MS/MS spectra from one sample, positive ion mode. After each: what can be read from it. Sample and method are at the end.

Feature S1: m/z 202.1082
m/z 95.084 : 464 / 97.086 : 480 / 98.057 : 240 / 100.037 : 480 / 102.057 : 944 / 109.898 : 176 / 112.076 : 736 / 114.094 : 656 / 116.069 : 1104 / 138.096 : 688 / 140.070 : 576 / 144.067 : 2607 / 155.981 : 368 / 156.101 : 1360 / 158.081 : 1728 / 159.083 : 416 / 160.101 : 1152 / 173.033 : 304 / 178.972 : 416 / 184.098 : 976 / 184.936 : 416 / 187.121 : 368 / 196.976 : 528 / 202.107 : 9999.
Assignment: The ion is C9H16NO4+. A better scan would help confirm this. Observed at 1.8 min.

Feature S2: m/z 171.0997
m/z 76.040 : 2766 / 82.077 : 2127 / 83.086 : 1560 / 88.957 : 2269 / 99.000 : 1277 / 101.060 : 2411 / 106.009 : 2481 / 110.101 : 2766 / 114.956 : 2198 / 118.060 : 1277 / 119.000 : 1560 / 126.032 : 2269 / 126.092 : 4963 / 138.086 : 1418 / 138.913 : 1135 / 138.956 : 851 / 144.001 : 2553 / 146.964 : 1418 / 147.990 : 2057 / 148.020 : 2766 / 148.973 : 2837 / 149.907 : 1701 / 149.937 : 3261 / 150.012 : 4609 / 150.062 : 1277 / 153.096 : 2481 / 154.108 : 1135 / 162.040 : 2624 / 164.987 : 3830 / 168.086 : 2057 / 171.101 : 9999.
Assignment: No confident formula. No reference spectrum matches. Observed at 1.9 min.

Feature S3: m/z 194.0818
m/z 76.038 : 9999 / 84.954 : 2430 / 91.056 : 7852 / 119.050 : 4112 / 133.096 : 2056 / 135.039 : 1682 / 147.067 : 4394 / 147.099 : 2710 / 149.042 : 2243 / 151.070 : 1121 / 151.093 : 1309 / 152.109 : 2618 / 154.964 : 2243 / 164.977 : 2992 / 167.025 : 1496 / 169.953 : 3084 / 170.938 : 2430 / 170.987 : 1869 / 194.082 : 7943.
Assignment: Likely formula C10H11NO3 ([M+H]+, ion C10H12NO3+). Observed at 1.9 min.

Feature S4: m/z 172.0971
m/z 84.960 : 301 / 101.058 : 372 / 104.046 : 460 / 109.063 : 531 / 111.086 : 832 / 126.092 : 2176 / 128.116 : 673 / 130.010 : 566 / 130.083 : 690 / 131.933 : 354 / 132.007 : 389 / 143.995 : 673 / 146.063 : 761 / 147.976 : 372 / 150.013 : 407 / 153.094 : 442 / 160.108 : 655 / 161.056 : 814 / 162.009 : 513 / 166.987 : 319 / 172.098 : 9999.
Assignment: Likely formula C8H13NO3 ([M+H]+, ion C8H14NO3+). Observed at 1.9 min.

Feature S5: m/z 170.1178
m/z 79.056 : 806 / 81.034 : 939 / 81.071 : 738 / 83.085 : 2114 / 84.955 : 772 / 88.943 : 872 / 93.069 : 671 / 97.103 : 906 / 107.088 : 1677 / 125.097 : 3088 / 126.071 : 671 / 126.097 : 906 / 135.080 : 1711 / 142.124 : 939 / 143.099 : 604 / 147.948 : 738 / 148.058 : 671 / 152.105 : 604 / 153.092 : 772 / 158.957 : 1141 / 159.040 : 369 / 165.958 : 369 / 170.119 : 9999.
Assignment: The ion is C9H16NO2+. Observed at 1.9 min.

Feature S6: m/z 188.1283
m/z 79.054 : 405 (C6H7+ loss of C3H11NO3) / 83.086 : 377 / 97.088 : 349 / 97.102 : 698 (C7H13+ loss of C2H5NO3) / 107.089 : 321 / 114.971 : 349 / 115.980 : 489 / 117.072 : 321 / 124.114 : 461 / 125.022 : 391 / 125.096 : 1481 (C8H13O+ loss of CH5NO2) / 136.953 : 559 / 141.962 : 405 / 142.125 : 880 / 143.129 : 307 / 145.931 : 629 / 146.993 : 335 / 147.953 : 419 / 149.974 : 489 / 152.113 : 349 / 153.088 : 503 / 160.977 : 335 / 163.945 : 391 / 170.117 : 9999 (C9H16NO2+ loss of H2O) / 171.097 : 391 / 171.122 : 2038 / 188.131 : 1802 (C9H18NO3+ (precursor)).
Assignment: Likely formula C9H17NO3 ([M+H]+, ion C9H18NO3+). A better scan would help confirm this. Estimated probability 0.78. Observed at 1.9 min.

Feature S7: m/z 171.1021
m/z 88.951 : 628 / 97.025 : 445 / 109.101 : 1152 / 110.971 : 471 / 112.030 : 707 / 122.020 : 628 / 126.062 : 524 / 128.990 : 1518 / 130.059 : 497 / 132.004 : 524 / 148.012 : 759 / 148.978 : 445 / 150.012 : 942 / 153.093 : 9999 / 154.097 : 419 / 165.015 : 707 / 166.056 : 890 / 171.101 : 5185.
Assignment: Ion formula probably C9H15O3+. This ion alone may not settle the call. Observed at 2.0 min.

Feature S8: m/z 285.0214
m/z 92.050 : 1033 (C6H6N+ loss of C4H4ClN3O2S) / 108.044 : 1422 (C6H6NO+ loss of C4H4ClN3OS) / 130.018 : 446 (C4H5ClN3+ loss of C6H5NO2S) / 156.012 : 9999 (C6H6NO2S+ loss of C4H4ClN3) / 157.015 : 759 / 285.021 : 8852 (C10H10ClN4O2S+ (precursor)).
Assignment: [M+H]+ of C10H9ClN4O2S; best candidate, uncertain: Sulfachloropyridazine, Nc1ccc(S(=O)(=O)Nc2ccc(Cl)nn2)cc1. Class: Benzene and substituted derivatives. Estimated probability 0.65. Observed at 2.1 min.
Candidates for C10H9ClN4O2S [M+H]+, with the chance of each: Sulfachloropyridazine, Nc1ccc(S(=O)(=O)Nc2ccc(Cl)nn2)cc1, p=0.65; Sulfaclozine, Nc1ccc(S(=O)(=O)Nc2cncc(Cl)n2)cc1, p=0.04; other, p=0.31

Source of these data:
MS platform: maXis
Sample metadata: run type: pooled QC
Title: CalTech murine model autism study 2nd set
